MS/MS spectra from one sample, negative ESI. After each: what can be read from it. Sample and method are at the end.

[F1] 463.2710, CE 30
463.271 5 C26H39O7- precursor
445.261 3
395.244 5 C22H35O6-
363.182 6 C20H27O6-
345.172 3
311.223 12 C18H31O4-
293.213 3
291.160 8 C17H23O4-
273.150 5 C17H21O3-
261.151 2
191.071 7 C11H11O3-
171.102 8 C9H15O3-
151.040 100 C8H7O3-
112.985 3
Annotation: Likely formula C26H40O7 ([M-H]-, ion C26H39O7-). Elutes at 66 s.

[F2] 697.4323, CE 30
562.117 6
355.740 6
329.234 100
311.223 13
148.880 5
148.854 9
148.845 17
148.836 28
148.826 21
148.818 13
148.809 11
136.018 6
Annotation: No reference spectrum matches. Candidate ion formulas, none certain: C41H61O9- (score 0.10, explains 29%). Elutes at 63 s.

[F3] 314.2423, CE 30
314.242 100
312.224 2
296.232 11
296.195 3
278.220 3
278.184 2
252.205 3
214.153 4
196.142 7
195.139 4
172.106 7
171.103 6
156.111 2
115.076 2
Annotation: The ion is C18H33O4-. What was isolated is the M+1 isotope of that ion. Elutes at 63 s.

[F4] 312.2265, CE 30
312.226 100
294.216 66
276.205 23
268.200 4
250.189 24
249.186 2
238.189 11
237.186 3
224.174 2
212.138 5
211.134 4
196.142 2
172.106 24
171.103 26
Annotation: The ion is C18H31O4-. What was isolated is the M+1 isotope of that ion. Elutes at 64 s.

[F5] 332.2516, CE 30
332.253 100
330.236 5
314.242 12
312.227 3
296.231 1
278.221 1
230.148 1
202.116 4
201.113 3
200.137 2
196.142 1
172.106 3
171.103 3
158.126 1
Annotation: The ion is C18H35O5-. What was isolated is the M+1 isotope of that ion. Elutes at 64 s.

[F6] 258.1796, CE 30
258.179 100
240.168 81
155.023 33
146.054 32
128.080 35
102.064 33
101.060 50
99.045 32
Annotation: The ion is C14H25O4-. What was isolated is the M+1 isotope of that ion. Elutes at 65 s.

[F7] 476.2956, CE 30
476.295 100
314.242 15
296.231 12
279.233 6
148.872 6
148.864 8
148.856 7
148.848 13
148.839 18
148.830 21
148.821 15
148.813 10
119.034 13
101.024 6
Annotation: The ion is C24H43O9-. What was isolated is the M+1 isotope of that ion. Elutes at 65 s.

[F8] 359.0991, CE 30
328.998 7
324.976 7
313.238 8
299.740 6
297.208 10
215.129 9
203.019 8 C7H7O7-
183.103 8 C10H15O3-
179.788 7
171.102 20 C9H15O3-
154.062 12
151.040 100 C8H7O3-
119.011 7
Annotation: [M+HCOO]- of C14H18O8; a weak lead is COC(=O)c1ccc(OC2OC(CO)C(O)C(O)C2O)cc1 or something close to it. Elutes at 63 s.
Ranked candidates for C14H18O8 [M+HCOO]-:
COC(=O)c1ccc(OC2OC(CO)C(O)C(O)C2O)cc1, p=62%
not listed, p=38%

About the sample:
Sample origin: Helicoverpa armigera
Mass spectrometer: Thermo Fusion Tribrid Orbitrap
Sample metadata: method: negative mode; medium: artificial diet; material: whole larvae; treatment: artificial diet (control); time: late response (48 h); sample source: Late
Title: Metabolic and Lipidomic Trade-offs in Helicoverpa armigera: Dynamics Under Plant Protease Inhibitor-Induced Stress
